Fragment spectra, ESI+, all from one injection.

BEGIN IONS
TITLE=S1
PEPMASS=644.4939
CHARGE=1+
73.065 13
87.044 71 C4H7O2+
89.060 999 C4H9O2+
90.063 42
131.070 20
133.086 548 C6H13O3+
134.089 34
177.112 120 C8H17O4+
178.116 10
221.138 14
459.279 29
END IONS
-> C32H70NO11+; most likely C32H66O11 as [M+NH4]+. No structure assigned. Class: Organooxygen compounds. Confidence 0.89. Retention time: 352 s.
Possible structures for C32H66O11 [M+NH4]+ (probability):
- CCCCCCCCCCCCOCCOCCOCCOCCOCCOCCOCCOCCOCCOCCO, p=0.37
- CC(C)CC(C)CC(CC(C)C)OCCOCCOCCOCCOCCOCCOCCOCCOCCOCCO, p=0.06
- CCCCCCCCCCC(C)OCCOCCOCCOCCOCCOCCOCCOCCOCCOCCO (in silico), p=0.04
- not listed, p=0.53

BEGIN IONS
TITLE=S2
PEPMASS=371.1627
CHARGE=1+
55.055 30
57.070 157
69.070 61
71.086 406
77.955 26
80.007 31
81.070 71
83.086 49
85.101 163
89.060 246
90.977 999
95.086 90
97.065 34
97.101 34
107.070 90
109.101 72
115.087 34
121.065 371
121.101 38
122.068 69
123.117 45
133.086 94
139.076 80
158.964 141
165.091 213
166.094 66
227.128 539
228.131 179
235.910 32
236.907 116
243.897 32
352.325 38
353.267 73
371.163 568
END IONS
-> Ion formula probably C25H23O3+. May be an in-source fragment. Retention time: 352 s.

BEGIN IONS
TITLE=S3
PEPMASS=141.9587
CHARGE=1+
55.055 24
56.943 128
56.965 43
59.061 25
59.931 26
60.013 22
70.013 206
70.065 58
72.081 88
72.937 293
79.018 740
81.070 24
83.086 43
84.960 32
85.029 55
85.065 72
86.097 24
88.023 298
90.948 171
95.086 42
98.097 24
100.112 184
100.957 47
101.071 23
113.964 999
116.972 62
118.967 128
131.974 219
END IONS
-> Reads as inorganic or metal-containing ion. Confidence 0.80. Retention time: 352 s.

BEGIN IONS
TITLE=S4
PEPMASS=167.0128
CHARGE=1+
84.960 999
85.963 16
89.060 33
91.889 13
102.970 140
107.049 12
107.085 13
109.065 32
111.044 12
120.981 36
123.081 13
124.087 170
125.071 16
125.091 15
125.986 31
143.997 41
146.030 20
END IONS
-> Reads as calcium adduct ion (CaC5H7N2O2+). Confidence 0.89. Retention time: 353 s.

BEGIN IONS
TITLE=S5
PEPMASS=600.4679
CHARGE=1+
73.065 12
87.044 59 C4H7O2+
89.060 999 C4H9O2+
90.063 44
107.070 11
131.070 17
133.086 561 C6H13O3+
134.089 36
175.097 10
177.112 126 C8H17O4+
178.116 12
221.138 16
283.174 10
327.201 13
371.227 11
415.254 71 C18H39O10+
416.257 17
END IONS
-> Likely Polidocanol, CCCCCCCCCCCCOCCOCCOCCOCCOCCOCCOCCOCCOCCO or a close isomer (C30H62O10, [M+NH4]+). Class: Organooxygen compounds. Confidence 0.86. Retention time: 353 s.
Possible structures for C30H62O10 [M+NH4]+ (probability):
- Polidocanol, CCCCCCCCCCCCOCCOCCOCCOCCOCCOCCOCCOCCOCCO, p=0.86
- not listed, p=0.14

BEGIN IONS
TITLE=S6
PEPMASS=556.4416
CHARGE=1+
73.065 13
87.044 44 C4H7O2+
89.060 999 C4H9O2+
90.063 44
107.070 11
131.070 13
133.086 598 C6H13O3+
134.089 35
177.112 137 C8H17O4+
178.116 14
221.138 18
283.175 26
327.201 18
371.227 162 C16H35O9+
372.231 27
END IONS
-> Likely Octaethylene glycol monododecyl ether, CCCCCCCCCCCCOCCOCCOCCOCCOCCOCCOCCOCCO or a close isomer (C28H58O9, [M+NH4]+). Class: Organooxygen compounds. Confidence 0.74. Retention time: 353 s.
Possible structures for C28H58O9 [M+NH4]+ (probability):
- Octaethylene glycol monododecyl ether, CCCCCCCCCCCCOCCOCCOCCOCCOCCOCCOCCOCCO, p=0.74
- not listed, p=0.26

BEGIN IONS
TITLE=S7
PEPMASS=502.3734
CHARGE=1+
57.070 98 C4H9+
71.086 286 C5H11+
85.101 257 C6H13+
87.044 41 C4H7O2+
89.060 999
90.063 38
90.977 60
91.890 44
99.044 35
101.891 33
109.011 37
113.060 49 C6H9O2+
121.065 322 C8H9O+
122.068 72
133.086 568
147.081 110 C10H11O+
163.112 41 C11H15O+
165.091 251 C10H13O2+
177.112 145
193.122 44 C12H17O2+
197.042 37
201.914 39
209.117 55 C12H17O3+
217.108 38
227.128 34
247.205 97 C17H27O+
291.232 225
335.257 39
349.305 40
359.206 164 C18H31O7+
360.209 46
485.345 54 C27H49O7+ (loss of NH3)
490.104 40
END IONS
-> Tentatively CCCCCCCCCc1ccc(OCCOCCOCCOCCOCCOCCO)cc1 or a related isomer (C27H48O7, [M+NH4]+). Class: Benzene and substituted derivatives. Confidence 0.51. Retention time: 354 s.
Possible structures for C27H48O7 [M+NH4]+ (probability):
- CCCCCCC(C)(C)c1ccc(OCCOCCOCCOCCOCCOCCO)cc1, p=0.21
- CCCCCCCCCc1ccc(OCCOCCOCCOCCOCCOCCO)cc1, p=0.14
- not listed, p=0.65

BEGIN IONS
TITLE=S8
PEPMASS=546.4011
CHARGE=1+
57.070 78 C4H9+
57.958 43
71.086 311 C5H11+
73.065 45 C4H9O+
80.948 78
85.101 168 C6H13+
87.044 118 C4H7O2+
89.060 999
90.977 66
93.070 53 C7H9+
102.001 44
113.060 49 C6H9O2+
121.065 273 C8H9O+
133.086 801
147.081 99 C10H11O+
158.965 53
165.091 191 C10H13O2+
177.112 152
190.931 48
193.020 47
193.123 68
197.078 50
202.015 49
209.118 105 C12H17O3+
247.206 171 C17H27O+
291.233 243 C19H31O2+
292.234 57
335.257 51
343.223 62
351.070 45
403.232 152 C20H35O8+
408.463 50
446.971 53
485.529 52
529.377 59
535.614 60
END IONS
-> Tentatively CCCCCCCCCc1ccc(OCCOCCOCCOCCOCCOCCOCCO)cc1 or a related isomer (C29H52O8, [M+NH4]+). Class: Benzene and substituted derivatives. Confidence 0.52. Retention time: 354 s.
Possible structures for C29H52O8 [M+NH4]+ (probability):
- CCCCCCCCCc1ccc(OCCOCCOCCOCCOCCOCCOCCO)cc1, p=0.21
- CCCCCCC(C)(C)c1ccc(OCCOCCOCCOCCOCCOCCOCCO)cc1, p=0.18
- not listed, p=0.61

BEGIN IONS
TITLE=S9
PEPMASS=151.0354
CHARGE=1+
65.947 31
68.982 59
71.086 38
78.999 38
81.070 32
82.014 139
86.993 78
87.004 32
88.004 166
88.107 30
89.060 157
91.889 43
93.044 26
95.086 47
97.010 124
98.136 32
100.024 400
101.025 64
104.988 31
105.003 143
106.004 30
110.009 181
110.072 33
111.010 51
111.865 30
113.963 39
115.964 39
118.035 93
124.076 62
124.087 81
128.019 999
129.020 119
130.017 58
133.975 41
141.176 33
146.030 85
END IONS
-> Reads as magnesium adduct ion (MgC5H7N2O2+). This scan alone may not settle the call. Confidence 0.77. Retention time: 356 s.

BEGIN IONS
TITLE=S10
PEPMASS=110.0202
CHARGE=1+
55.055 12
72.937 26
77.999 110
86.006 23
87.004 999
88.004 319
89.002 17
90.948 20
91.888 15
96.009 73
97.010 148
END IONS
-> Reads as magnesium adduct ion (MgC2H4N3O+). Confidence 0.91. Retention time: 357 s.

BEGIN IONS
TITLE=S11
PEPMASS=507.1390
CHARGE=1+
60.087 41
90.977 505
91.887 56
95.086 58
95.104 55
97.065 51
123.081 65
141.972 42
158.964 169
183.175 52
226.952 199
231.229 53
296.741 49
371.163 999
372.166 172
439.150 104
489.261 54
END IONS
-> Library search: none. No confident formula. Small ions: 123.081 C8H11O+, 97.065 C6H9O+, 95.086 C7H11+. Retention time: 357 s.

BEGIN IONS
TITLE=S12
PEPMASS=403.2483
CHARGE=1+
57.070 141 C4H9+
64.930 26
71.086 187 C5H11+
79.054 35
81.070 97 C6H9+
90.977 73
95.085 60 C7H11+
97.065 59 C6H9O+
97.101 38
107.086 250 C8H11+
108.089 49
109.065 41 C7H9O+
109.101 55 C8H13+
111.081 43 C7H11O+
115.104 29
123.081 56 C8H11O+
123.117 39
125.096 999 C8H13O+
126.100 84
132.988 36
149.023 808 C8H5O3+
150.027 44
165.216 34
167.034 58 C8H7O4+
226.951 36
285.727 34
END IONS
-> C24H35O5+; most likely C24H34O5 as [M+H]+. No structure assigned. Class: Benzene and substituted derivatives. Confidence 0.85. Retention time: 357 s.

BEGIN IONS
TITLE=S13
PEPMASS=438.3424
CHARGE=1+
54.082 30
57.070 205 C4H9+
59.049 50 C3H7O+
71.086 271 C5H11+
72.012 29
85.101 88 C6H13+
87.044 277 C4H7O2+
89.060 527 C4H9O2+
90.977 160
93.896 33
94.010 36
100.902 40
103.039 669 C4H7O3+
103.075 95 C5H11O2+
104.042 41
107.086 57 C8H11+
119.119 33
121.063 45
121.086 200 C5H13O3+
125.096 264 C8H13O+
129.092 43 C7H13O2+
131.070 144 C6H11O3+
133.086 369 C6H13O3+
147.065 68 C6H11O4+
149.023 268
177.112 40
207.123 208 C9H19O5+
235.118 140 C10H19O6+
239.149 69 C10H23O6+
253.128 320 C10H21O7+
254.132 58
303.191 43
371.162 999
372.166 225
END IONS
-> Ion formula probably C22H48NO7+. Confidence 0.65. Retention time: 360 s.
Possible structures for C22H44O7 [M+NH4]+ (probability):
- 3,6,9,12,15-Pentaoxaheptacosanoicacid, CCCCCCCCCCCCOCCOCCOCCOCCOCC(=O)O, p=0.17
- CCCCCCCCCCCCOC(=O)COCCOCCOCCOCCO (in silico), p=0.07
- not listed, p=0.76

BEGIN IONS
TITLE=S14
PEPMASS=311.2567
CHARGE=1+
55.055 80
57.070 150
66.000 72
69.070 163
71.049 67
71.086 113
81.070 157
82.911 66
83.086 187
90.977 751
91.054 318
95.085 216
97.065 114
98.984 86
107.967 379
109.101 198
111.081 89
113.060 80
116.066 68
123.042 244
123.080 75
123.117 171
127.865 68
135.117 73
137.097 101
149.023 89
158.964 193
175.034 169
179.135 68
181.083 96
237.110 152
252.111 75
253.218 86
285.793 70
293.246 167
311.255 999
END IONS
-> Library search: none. No confident formula. Losses from the precursor: H2O to 293.246. Small ions: 135.117 C10H15+, 123.117 C9H15+, 123.080 C8H11O+, 113.060 C6H9O2+, 111.081 C7H11O+, 109.101 C8H13+, 97.065 C6H9O+, 95.085 C7H11+, 91.054 C7H7+, 83.086 C6H11+, 81.070 C6H9+, 71.086 C5H11+, 71.049 C4H7O+, 69.070 C5H9+, 57.070 C4H9+, 55.055 C4H7+. Often a marker: 91.054 (benzyl or tropylium); isomers are possible. Retention time: 362 s.

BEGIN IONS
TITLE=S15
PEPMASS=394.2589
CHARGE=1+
57.070 779 C4H9+
59.050 151 C3H7O+
62.078 65
69.070 61 C5H9+
71.086 585 C5H11+
77.060 67 C3H9O2+
85.065 101 C5H9O+
85.101 310 C6H13+
87.044 352 C4H7O2+
89.060 972
91.889 133
97.065 73 C6H9O+
103.039 335 C4H7O3+
107.070 79 C4H11O3+
113.096 999 C7H13O+
114.046 69
114.100 104
123.080 82 C8H11O+
133.086 431
134.980 61
140.004 83
149.023 858 C8H5O3+
150.034 61
151.096 103 C6H15O4+
163.097 282 C7H15O4+
191.029 78
195.123 390 C8H19O5+
195.131 79
209.102 216
219.065 79
298.795 81
328.147 81
377.326 285
END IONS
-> C22H36NO5+; most likely C22H32O5 as [M+NH4]+. No structure assigned. Confidence 0.80. Retention time: 365 s.

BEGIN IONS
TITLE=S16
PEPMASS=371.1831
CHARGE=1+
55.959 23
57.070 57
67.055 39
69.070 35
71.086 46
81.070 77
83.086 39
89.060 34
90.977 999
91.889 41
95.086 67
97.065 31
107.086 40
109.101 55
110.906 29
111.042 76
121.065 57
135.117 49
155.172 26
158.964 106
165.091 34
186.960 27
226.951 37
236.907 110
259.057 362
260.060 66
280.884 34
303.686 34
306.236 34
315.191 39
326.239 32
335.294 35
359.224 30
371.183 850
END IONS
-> Composition C20H28NaO5+; not identified further. This ion alone may not settle the call. Retention time: 365 s.

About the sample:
This injection: blank injection
